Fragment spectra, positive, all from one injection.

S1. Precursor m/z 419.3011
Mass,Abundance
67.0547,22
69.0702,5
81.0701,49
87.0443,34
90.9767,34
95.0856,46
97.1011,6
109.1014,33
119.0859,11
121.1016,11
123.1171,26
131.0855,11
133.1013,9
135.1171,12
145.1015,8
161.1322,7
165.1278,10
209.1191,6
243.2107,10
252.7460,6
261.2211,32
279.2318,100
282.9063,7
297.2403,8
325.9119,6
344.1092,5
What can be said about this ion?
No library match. Candidate ion formulas, none certain: C23H39N4O3+ (score 0.27, explains 91%). By mass alone: 165.1278 C11H17O+, 161.1322 C12H17+, 145.1015 C11H13+, 135.1171 C10H15+, 133.1013 C10H13+, 131.0855 C10H11+, 123.1171 C9H15+, 121.1016 C9H13+, 119.0859 C9H11+, 109.1014 C8H13+, 97.1011 C7H13+, 95.0856 C7H11+, 87.0443 C4H7O2+, 81.0701 C6H9+, 69.0702 C5H9+, 67.0547 C5H7+. Observed at 4.8 min.

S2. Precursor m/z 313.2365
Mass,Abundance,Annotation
55.0548,9,C4H7+
67.0547,25,C5H7+
69.0703,10,C5H9+
71.0858,54,C5H11+
79.0545,11,C6H7+
81.0701,32,C6H9+
83.0493,10,C5H7O+
83.0855,19,C6H11+
84.9599,11,
93.0700,22,C7H9+
95.0856,28,C7H11+
99.0803,42,C6H11O+
107.0855,27,C8H11+
109.1011,29,C8H13+
121.1010,22,C9H13+ loss of C9H20O4
125.0960,9,C8H13O+ loss of C10H20O3
127.1119,13,C8H15O+ loss of C10H18O3
133.1013,13,C10H13+ loss of C8H20O4
135.1171,12,C10H15+ loss of C8H18O4
141.1274,91,C9H17O+ loss of C9H16O3
145.1017,10,C11H13+ loss of C7H20O4
147.1173,9,C11H15+ loss of C7H18O4
151.1117,13,C10H15O+ loss of C8H18O3
163.1121,23,C11H15O+ loss of C7H18O3
169.1228,45,C10H17O2+ loss of C8H16O2
174.9001,10,
189.1122,9,C9H17O4+ loss of C9H16
192.9116,39,
210.9213,31,
220.9065,9,
238.9160,9,
248.9002,62,
266.9116,35,
277.2151,61,C18H29O2+ loss of 2 H2O
295.2266,100,C18H31O3+ loss of H2O
296.2291,19,
What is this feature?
Ion formula probably C18H33O4+. (p = 0.72). Observed at 4.8 min.
Ranked candidates for C18H32O4 [M+H]+: CCCCCC(=O)CCCC(=O)CCCCCCCC(=O)O (in silico) (0.09) | none of these (0.91)

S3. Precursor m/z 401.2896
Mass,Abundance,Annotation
55.0548,6,C4H7+
67.0546,30,C5H7+
69.0702,14,C5H9+
79.0544,6,C6H7+
81.0701,56,C6H9+
83.0857,9,C6H11+
87.0442,52,C4H7O2+
93.0700,10,C7H9+
95.0856,61,C7H11+
97.0649,7,C6H9O+
97.1011,7,C7H13+
105.0699,7,C8H9+
107.0855,11,C8H11+
109.1013,35,C8H13+
119.0857,7,C9H11+
121.1012,22,C9H13+
123.1169,24,C9H15+
131.0858,6,C10H11+
133.1014,10,C10H13+
135.1169,13,C10H15+
137.1327,11,C10H17+
145.1014,6,C11H13+
147.1169,12,C11H15+
149.1323,8,C11H17+
151.1120,6,C10H15O+
159.1171,6,C12H15+
161.1326,12,C12H17+
173.1324,9,C13H17+
179.1436,5,C12H19O+
187.1482,5,C14H19+
243.2103,14,
261.2208,33,
262.2261,5,
279.2316,100,C18H31O2+ loss of C4H10O4
280.2347,10,
297.2421,12,C18H33O3+ loss of C4H8O3
What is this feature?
Ion formula probably C22H41O6+. (p = 0.69). Observed at 5.7 min.

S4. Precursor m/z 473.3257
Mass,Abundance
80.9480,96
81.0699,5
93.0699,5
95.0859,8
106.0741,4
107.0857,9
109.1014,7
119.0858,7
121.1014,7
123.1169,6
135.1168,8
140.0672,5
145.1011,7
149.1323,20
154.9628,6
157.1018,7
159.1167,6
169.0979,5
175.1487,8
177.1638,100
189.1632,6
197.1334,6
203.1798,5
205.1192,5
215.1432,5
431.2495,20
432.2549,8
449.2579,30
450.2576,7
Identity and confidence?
Ion C29H45O5+, likely [M+H]+ of C29H44O5; structure open. Much of the strong signal is not assigned to this ion. Observed at 5.7 min.

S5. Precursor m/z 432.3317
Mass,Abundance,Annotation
64.9244,5,
67.0548,23,C5H7+
69.0702,9,C5H9+
81.0702,46,C6H9+
87.0442,51,C4H7O2+
90.9769,7,
93.0705,6,C7H9+
95.0856,54,C7H11+
105.0699,7,C8H9+
107.0860,8,C8H11+
109.1013,33,C8H13+
119.0856,39,C9H11+
121.1012,22,C9H13+
123.1169,31,C9H15+
135.0808,11,C9H11O+
135.1168,10,C10H15+
137.1327,9,C10H17+
161.1324,6,C12H17+
173.1331,8,C13H17+
261.2220,28,
279.2315,100,
280.2373,6,
297.2435,6,C18H33O3+ loss of C5H13NO3
346.8254,6,
Best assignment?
Ion formula probably C23H46NO6+. This ion alone may not settle the call. (p = 0.74). Observed at 5.7 min.

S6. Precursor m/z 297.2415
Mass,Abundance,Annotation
55.0549,5,C4H7+
67.0546,36,C5H7+
69.0703,19,C5H9+
71.0495,6,C4H7O+
81.0700,69,C6H9+
83.0858,20,C6H11+
84.9600,21,
85.0652,10,C5H9O+
93.0695,6,C7H9+
95.0856,67,C7H11+
97.1019,5,C7H13+
99.0807,5,C6H11O+ loss of C12H22O2
105.0701,5,C8H9+ loss of C10H24O3
107.0857,8,C8H11+ loss of C10H22O3
109.1015,34,C8H13+ loss of C10H20O3
119.0856,5,C9H11+ loss of C9H22O3
121.1014,19,C9H13+ loss of C9H20O3
123.1169,21,C9H15+ loss of C9H18O3
133.1013,6,C10H13+ loss of C8H20O3
135.1161,5,C10H15+ loss of C8H18O3
137.1321,5,C10H17+ loss of C8H16O3
147.1173,9,C11H15+ loss of C7H18O3
158.9280,18,
161.1326,16,C12H17+ loss of C6H16O3
176.9383,24,
179.1438,5,C12H19O+ loss of C6H14O2
204.9335,26,
214.9183,9,
224.1253,8,
232.9285,100,
250.9392,64,
255.9437,7,
261.2212,9,C18H29O+ loss of 2 H2O
279.2313,7,C18H31O2+ loss of H2O
280.2634,6,
297.2416,7,C18H33O3+ precursor
Identity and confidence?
The ion is C18H33O3+. (p = 1.00). Observed at 4.9 min.

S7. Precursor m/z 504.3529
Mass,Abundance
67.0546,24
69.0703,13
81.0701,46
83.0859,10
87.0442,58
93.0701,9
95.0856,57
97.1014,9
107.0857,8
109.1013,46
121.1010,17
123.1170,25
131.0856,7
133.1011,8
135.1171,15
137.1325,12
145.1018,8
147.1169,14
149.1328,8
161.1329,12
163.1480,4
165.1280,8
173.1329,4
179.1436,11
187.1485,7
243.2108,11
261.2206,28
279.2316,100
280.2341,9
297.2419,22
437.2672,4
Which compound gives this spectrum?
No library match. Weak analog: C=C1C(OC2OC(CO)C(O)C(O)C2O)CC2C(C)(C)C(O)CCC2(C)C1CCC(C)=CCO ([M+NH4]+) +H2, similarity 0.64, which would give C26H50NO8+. Candidate ion formulas, none certain: C26H50NO8+ (score 0.68, explains 100%). If C26H50NO8+: peaks explained: 297.2419 C18H33O3+, 279.2316 C18H31O2+, 261.2206 C18H29O+, 243.2108 C18H27+, 187.1485 C14H19+, 179.1436 C12H19O+, 173.1329 C13H17+, 165.1280 C11H17O+, 163.1480 C12H19+, 161.1329 C12H17+, 149.1328 C11H17+, 147.1169 C11H15+, 145.1018 C11H13+, 137.1325 C10H17+, 135.1171 C10H15+, 133.1011 C10H13+, 131.0856 C10H11+, 123.1170 C9H15+, 121.1010 C9H13+, 109.1013 C8H13+, 107.0857 C8H11+, 97.1014 C7H13+, 95.0856 C7H11+, 93.0701 C7H9+, 87.0442 C4H7O2+, 83.0859 C6H11+, 81.0701 C6H9+, 69.0703 C5H9+, 67.0546 C5H7+. Observed at 5.9 min.

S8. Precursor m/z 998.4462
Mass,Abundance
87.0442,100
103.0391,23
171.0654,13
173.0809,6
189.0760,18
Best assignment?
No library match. Formula: undetermined. By mass alone: 103.0391 C4H7O3+, 87.0442 C4H7O2+. Observed at 5.1 min.

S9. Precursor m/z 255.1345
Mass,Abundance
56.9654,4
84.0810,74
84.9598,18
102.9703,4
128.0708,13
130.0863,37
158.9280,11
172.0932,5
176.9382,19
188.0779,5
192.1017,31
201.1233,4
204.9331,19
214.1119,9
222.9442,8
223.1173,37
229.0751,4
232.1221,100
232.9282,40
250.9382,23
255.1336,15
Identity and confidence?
The ion is C12H19N2O4+. Much of the strong signal is not assigned to this ion. Observed at 5.4 min.

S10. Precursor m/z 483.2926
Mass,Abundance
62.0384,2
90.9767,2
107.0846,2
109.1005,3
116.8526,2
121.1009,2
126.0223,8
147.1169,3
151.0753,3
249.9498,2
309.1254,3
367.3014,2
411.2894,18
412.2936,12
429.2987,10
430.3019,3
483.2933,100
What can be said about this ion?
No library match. Formula: undetermined. By mass alone: 147.1169 C11H15+, 121.1009 C9H13+, 109.1005 C8H13+. Observed at 5.2 min.

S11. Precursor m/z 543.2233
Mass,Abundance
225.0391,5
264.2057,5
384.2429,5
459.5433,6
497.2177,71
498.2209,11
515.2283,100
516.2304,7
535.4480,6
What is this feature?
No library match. Formula: undetermined. Losses from the precursor: CO to 515.2283, CH2O2 to 497.2177. Observed at 5.4 min.

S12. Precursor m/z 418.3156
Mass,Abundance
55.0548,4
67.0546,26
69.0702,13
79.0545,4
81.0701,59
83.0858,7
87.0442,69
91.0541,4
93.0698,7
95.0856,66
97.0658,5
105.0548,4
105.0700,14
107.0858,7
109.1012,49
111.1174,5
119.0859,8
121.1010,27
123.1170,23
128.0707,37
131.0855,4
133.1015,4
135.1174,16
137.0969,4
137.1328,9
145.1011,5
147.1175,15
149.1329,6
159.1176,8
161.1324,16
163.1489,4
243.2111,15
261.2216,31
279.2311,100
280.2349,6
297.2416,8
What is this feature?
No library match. Candidate ion formulas, none certain: C22H44NO6+ (score 0.32, explains 81%). By mass alone: 161.1324 C12H17+, 159.1176 C12H15+, 149.1329 C11H17+, 147.1175 C11H15+, 145.1011 C11H13+, 137.1328 C10H17+, 135.1174 C10H15+, 123.1170 C9H15+, 121.1010 C9H13+, 119.0859 C9H11+, 109.1012 C8H13+, 107.0858 C8H11+, 105.0700 C8H9+, 95.0856 C7H11+, 93.0698 C7H9+, 87.0442 C4H7O2+, 83.0858 C6H11+, 81.0701 C6H9+, 69.0702 C5H9+, 67.0546 C5H7+. Observed at 5.7 min.

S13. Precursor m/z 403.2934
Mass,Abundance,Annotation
50.9299,2,
53.9745,2,
68.0896,3,
74.9102,3,
105.0701,31,C8H9+
109.1014,3,C8H13+
240.1160,3,
379.2927,4,
403.2932,100,C22H40N2NaO3+ precursor
Which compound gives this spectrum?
Ion C22H40N2NaO3+, likely [M+Na]+ of C22H40N2O3; structure open. This ion alone may not settle the call. (p = 0.88). Observed at 4.8 min.

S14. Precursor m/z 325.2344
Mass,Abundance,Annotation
55.0514,4,
69.0701,7,C5H9+
73.8992,5,
81.0700,7,C6H9+
95.0855,12,C7H11+
109.1015,11,C8H13+
111.0804,6,C7H11O+
181.0839,5,C8H14NaO3+ loss of C9H20O
325.2341,100,C17H34NaO4+ precursor
Which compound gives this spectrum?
Ion formula probably C17H34NaO4+. This scan alone may not settle the call. (p = 0.74). Observed at 5.3 min.

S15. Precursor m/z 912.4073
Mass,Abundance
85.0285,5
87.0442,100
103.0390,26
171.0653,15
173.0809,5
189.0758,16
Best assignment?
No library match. Formula: undetermined. By mass alone: 103.0390 C4H7O3+, 87.0442 C4H7O2+. Observed at 4.9 min.

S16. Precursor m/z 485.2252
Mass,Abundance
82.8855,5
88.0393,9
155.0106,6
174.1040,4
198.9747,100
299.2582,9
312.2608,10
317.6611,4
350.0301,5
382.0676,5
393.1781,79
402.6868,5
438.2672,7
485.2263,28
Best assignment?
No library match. Candidate ion formulas, none certain: C24H34N2NaO7+ (score 0.11, explains 64%). By mass alone: 88.0393 C3H6NO2+. Observed at 5.9 min.
